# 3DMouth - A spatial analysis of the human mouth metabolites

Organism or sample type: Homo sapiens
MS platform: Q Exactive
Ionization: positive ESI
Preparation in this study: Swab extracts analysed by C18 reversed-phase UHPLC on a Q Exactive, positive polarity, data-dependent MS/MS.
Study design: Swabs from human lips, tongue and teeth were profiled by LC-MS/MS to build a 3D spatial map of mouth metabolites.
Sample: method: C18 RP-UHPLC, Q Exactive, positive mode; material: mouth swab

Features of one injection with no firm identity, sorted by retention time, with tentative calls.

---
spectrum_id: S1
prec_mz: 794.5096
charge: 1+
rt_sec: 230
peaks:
  - [103.076, 999, "C5H11O2+"]
  - [87.045, 599, "C4H7O2+"]
  - [89.060, 339, "C4H9O2+"]
  - [147.102, 319, "C7H15O3+"]
  - [85.065, 265, "C5H9O+"]
  - [129.091, 229, "C7H13O2+"]
  - [133.086, 223]
  - [117.093, 155, "C6H13O2+"]
  - [794.508, 116, "precursor"]
  - [173.117, 113, "C9H17O3+"]
  - [177.112, 57, "C8H17O4+"]
  - [104.080, 53]
  - [161.119, 29]
  - [131.072, 28]
  - [148.107, 28]
  - [447.354, 21]
Best ion formula, uncertain: C36H76NO17+.
Structure candidates for C36H72O17 [M+NH4]+, most likely first: C=CCOCCOCCOCCOCCOCCOCCOCCOCCOCCOCCOCCOCCOCCOCCOCCOCCOC (39%); C=COCCCOCCOCCOCCOCCOCCOCCOCCOCCOCCOCCOCCOCCOCCOCCOCCOC (6%); other (55%)

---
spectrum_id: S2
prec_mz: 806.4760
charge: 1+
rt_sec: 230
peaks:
  - [155.070, 999]
  - [89.060, 611, "C4H9O2+"]
  - [173.081, 605]
  - [133.086, 320]
  - [261.133, 313, "C12H21O6+"]
  - [217.107, 271, "C10H17O5+"]
  - [111.046, 187, "C6H7O2+"]
  - [87.045, 151, "C4H7O2+"]
  - [137.060, 128, "C8H9O2+"]
  - [199.096, 117, "C10H15O4+"]
  - [305.159, 114, "C14H25O7+"]
  - [806.474, 98, "precursor"]
  - [156.076, 95]
  - [181.089, 70]
  - [129.055, 66, "C6H9O3+"]
  - [83.050, 61, "C5H7O+"]
  - [109.065, 59, "C7H9O+"]
  - [177.115, 54]
Best ion formula, uncertain: C36H72NO18+.
Structure candidates for C36H68O18 [M+NH4]+, most likely first: CC(C)(C)OC(=O)COCCOCCOCCOCCOCCOCCOCCOCCOCCOCCOCCOCCOC(=O)CCCCC(=O)O (23%); other (77%)

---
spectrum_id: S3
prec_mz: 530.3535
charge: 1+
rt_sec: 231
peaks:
  - [103.076, 999, "C5H11O2+"]
  - [147.101, 239, "C7H15O3+"]
  - [89.060, 123, "C4H9O2+"]
  - [530.353, 95, "precursor"]
  - [104.079, 65]
  - [117.091, 63, "C6H13O2+"]
  - [133.086, 54]
  - [87.045, 48, "C4H7O2+"]
Tentatively C=CCOCCOCCOCCOCCOCCOCCOCCOCCOCCOCCOC (C24H48O11, [M+NH4]+).
Structure candidates for C24H48O11 [M+NH4]+, most likely first: C=CCOCCOCCOCCOCCOCCOCCOCCOCCOCCOCCOC (55%); C=COCCCOCCOCCOCCOCCOCCOCCOCCOCCOCCOC (3%); other (42%)

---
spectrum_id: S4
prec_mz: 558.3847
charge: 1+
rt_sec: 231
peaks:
  - [103.076, 999, "C5H11O2+"]
  - [558.384, 536, "precursor"]
  - [147.101, 315, "C7H15O3+"]
  - [89.060, 155, "C4H9O2+"]
  - [133.086, 100]
  - [117.091, 70, "C6H13O2+"]
  - [219.076, 54]
  - [155.070, 51]
  - [87.045, 51, "C4H7O2+"]
  - [261.133, 48, "C12H21O6+"]
  - [104.079, 44]
  - [177.112, 26]
  - [217.107, 26]
  - [173.081, 25]
Likely formula C26H52O11 ([M+NH4]+, ion C26H56NO11+).
Structure candidates, most likely first: COCCOCCOCCOCCOCCOCCOCCOCCOCCCCC(=O)OC(C)(C)C as [M+NH4]+ (in silico) (8%); CCCNCCOCCOCCOCCOCCOCCOCCOCCOCCOCCOCCOC as [M+H]+ (7%); COCCOCCOCCOCCOCCOCCOCCOCCOC(C)C(=O)OC(C)CC(C)C as [M+NH4]+ (3%); other (82%)

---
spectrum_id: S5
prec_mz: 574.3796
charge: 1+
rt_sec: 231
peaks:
  - [103.076, 999, "C5H11O2+"]
  - [147.101, 266, "C7H15O3+"]
  - [89.060, 163, "C4H9O2+"]
  - [133.086, 87]
  - [574.379, 86, "precursor"]
  - [117.091, 74, "C6H13O2+"]
  - [87.045, 70, "C4H7O2+"]
  - [104.079, 54]
  - [87.081, 31]
  - [167.081, 27]
  - [129.091, 25]
  - [177.112, 24]
  - [148.105, 20]
Tentatively C=CCOCCOCCOCCOCCOCCOCCOCCOCCOCCOCCOCCOC (C26H52O12, [M+NH4]+).
Structure candidates for C26H52O12 [M+NH4]+, most likely first: C=CCOCCOCCOCCOCCOCCOCCOCCOCCOCCOCCOCCOC (50%); COCCOCCOCCOCCOCCOCCOCCOCCOCCOCCOC1CCCCO1 (6%); COCCOCCOCCOCCOCCOCCOCCOCCOCCOCCC(=O)OC(C)(C)C (5%); other (39%)

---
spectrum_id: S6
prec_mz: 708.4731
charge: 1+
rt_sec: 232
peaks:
  - [103.076, 999, "C5H11O2+"]
  - [89.060, 787, "C4H9O2+"]
  - [131.107, 380, "C7H15O2+"]
  - [147.101, 300, "C7H15O3+"]
  - [87.081, 265, "C5H11O+"]
  - [133.086, 163]
  - [117.091, 156, "C6H13O2+"]
  - [708.474, 149, "precursor"]
  - [175.133, 124, "C9H19O3+"]
  - [87.045, 71, "C4H7O2+"]
  - [104.079, 60]
  - [177.112, 55, "C8H17O4+"]
  - [219.075, 38]
  - [161.117, 38]
  - [148.105, 34]
  - [90.064, 33]
  - [193.098, 25]
  - [107.071, 24]
Likely formula C32H66O15 ([M+NH4]+, ion C32H70NO15+).

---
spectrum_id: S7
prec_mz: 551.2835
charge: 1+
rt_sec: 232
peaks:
  - [551.282, 999, "precursor"]
  - [273.096, 27, "C12H17O7+"]
  - [155.070, 10]
  - [111.046, 8, "C6H7O2+"]
  - [495.286, 7]
  - [103.077, 5, "C5H11O2+"]
  - [274.105, 5]
Likely formula C24H48O11 ([M+K]+, ion C24H48KO11+). Another ion of the same compound would help confirm this.

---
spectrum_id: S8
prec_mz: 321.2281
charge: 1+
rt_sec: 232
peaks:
  - [321.228, 999, "precursor"]
  - [248.139, 703, "C13H18N3O2+ (loss of C4H11N)"]
  - [75.100, 365]
  - [100.076, 293, "C5H10NO+"]
  - [249.142, 134]
  - [217.107, 106]
  - [173.081, 66]
  - [155.070, 56]
  - [103.076, 53, "C5H11O2+"]
  - [111.044, 36, "C6H7O2+"]
  - [175.050, 25]
  - [89.060, 23]
  - [101.079, 22]
  - [247.097, 21]
  - [204.149, 19]
  - [214.216, 17]
  - [87.044, 15]
  - [250.145, 15]
[M+H]+ of C17H28N4O2; a weak lead is CCN(CC)C(=O)Nc1ccc(C)c(NC(=O)N(CC)CC)c1 or something close to it.
Structure candidates for C17H28N4O2 [M+H]+, most likely first: CCN(CC)C(=O)Nc1ccc(C)c(NC(=O)N(CC)CC)c1 (31%); CCN(CC)C(=O)Nc1cccc(NC(=O)N(CC)CC)c1C (4%); other (65%)

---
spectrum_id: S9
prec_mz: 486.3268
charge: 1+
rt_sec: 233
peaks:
  - [103.076, 999, "C5H11O2+"]
  - [147.101, 283, "C7H15O3+"]
  - [89.060, 180, "C4H9O2+"]
  - [133.086, 114]
  - [486.327, 68, "precursor"]
  - [87.045, 66, "C4H7O2+"]
  - [117.091, 55, "C6H13O2+"]
  - [104.079, 42]
  - [129.091, 31]
  - [177.112, 31]
Tentatively C=CCOCCOCCOCCOCCOCCOCCOCCOCCOCCOC (C22H44O10, [M+NH4]+).
Structure candidates for C22H44O10 [M+NH4]+, most likely first: C=CCOCCOCCOCCOCCOCCOCCOCCOCCOCCOC (60%); other (40%)

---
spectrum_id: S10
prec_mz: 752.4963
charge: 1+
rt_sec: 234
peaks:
  - [103.076, 999, "C5H11O2+"]
  - [89.060, 817, "C4H9O2+"]
  - [131.107, 382, "C7H15O2+"]
  - [147.101, 337, "C7H15O3+"]
  - [87.081, 274, "C5H11O+"]
  - [133.086, 203]
  - [117.091, 174, "C6H13O2+"]
  - [752.499, 139, "precursor"]
  - [175.133, 127, "C9H19O3+"]
  - [87.044, 80, "C4H7O2+"]
  - [177.112, 59, "C8H17O4+"]
  - [104.079, 53]
  - [219.080, 53, "C16H11O+"]
  - [161.119, 43]
  - [90.064, 38]
  - [737.367, 29]
  - [131.071, 28]
Likely formula C34H70O16 ([M+NH4]+, ion C34H74NO16+).
Structure candidates for C34H70O16 [M+NH4]+, most likely first: CCCOCCOCCOCCOCCOCCOCCOCCOCCOCCOCCOCCOCCOCCOCCOCCOC (24%); COCCOCCOCCOCCOCCOCCOCCOCCOCCOCCOCCOCCOCCOCCOCCOC(C)C (in silico) (5%); other (71%)

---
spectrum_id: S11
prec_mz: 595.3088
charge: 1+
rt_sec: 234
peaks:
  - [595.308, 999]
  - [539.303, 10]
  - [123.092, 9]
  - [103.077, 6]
Ion formula C26H52KO12+; adduct and structure open. Another ion of the same compound would help confirm this.

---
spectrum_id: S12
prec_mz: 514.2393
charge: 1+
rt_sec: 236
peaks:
  - [219.076, 999, "C11H11N2O3+"]
  - [217.107, 722, "C10H17O5+"]
  - [155.070, 531]
  - [173.081, 364]
  - [281.113, 359, "C13H17N2O5+"]
  - [497.213, 236, "C23H33N2O10+ (loss of NH3)"]
  - [107.071, 233, "C4H11O3+"]
  - [268.083, 186, "C12H14NO6+"]
  - [111.044, 179, "C6H7O2+"]
  - [261.133, 174, "C12H21O6+"]
  - [220.079, 134]
  - [89.060, 115, "C4H9O2+"]
  - [218.110, 91]
  - [325.139, 87, "C15H21N2O6+ (loss of C8H15NO4)"]
  - [498.216, 78]
  - [323.170, 66, "C14H27O8+ (loss of C9H9N3O2)"]
  - [282.116, 61]
  - [391.149, 59]
Best ion formula, uncertain: C23H36N3O10+.

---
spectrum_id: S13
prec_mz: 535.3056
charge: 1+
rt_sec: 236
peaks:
  - [535.308, 999, "precursor"]
  - [103.076, 356, "C5H11O2+"]
  - [89.060, 186, "C4H9O2+"]
  - [133.086, 119]
  - [147.101, 110, "C7H15O3+"]
  - [495.276, 33]
  - [104.079, 29]
  - [177.112, 29, "C8H17O4+"]
  - [451.251, 26]
  - [87.045, 24, "C4H7O2+"]
  - [273.064, 17]
  - [185.078, 16, "C7H14NaO4+"]
  - [195.111, 15]
  - [90.063, 15]
  - [155.069, 14]
  - [151.085, 14]
  - [111.042, 13]
  - [148.105, 13]
Best ion formula, uncertain: C24H48NaO11+.

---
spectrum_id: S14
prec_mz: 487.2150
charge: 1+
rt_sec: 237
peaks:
  - [487.215, 999, "precursor"]
  - [103.076, 272, "C5H11O2+"]
  - [147.102, 93, "C7H15O3+"]
  - [89.060, 89, "C4H9O2+"]
  - [133.086, 55]
  - [87.045, 26, "C4H7O2+"]
  - [177.112, 16, "C8H17O4+"]
  - [104.079, 16]
  - [117.091, 13, "C6H13O2+"]
  - [129.091, 10]
  - [148.105, 7]
  - [85.065, 7]
  - [132.055, 6]
  - [399.163, 5]
Likely formula C21H36O11 ([M+Na]+, ion C21H36NaO11+). Another ion of the same compound would help confirm this.

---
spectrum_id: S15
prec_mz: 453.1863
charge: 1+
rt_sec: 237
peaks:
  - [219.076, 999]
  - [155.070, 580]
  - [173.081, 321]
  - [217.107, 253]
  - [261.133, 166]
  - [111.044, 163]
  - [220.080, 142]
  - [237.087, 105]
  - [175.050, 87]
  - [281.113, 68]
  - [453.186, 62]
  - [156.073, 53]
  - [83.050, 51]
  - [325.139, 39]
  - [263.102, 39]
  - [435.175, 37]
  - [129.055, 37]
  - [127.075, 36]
Ranked ion formulas (unconfirmed): C25H29N2O4S+ (score 0.09, explains 100%). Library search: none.
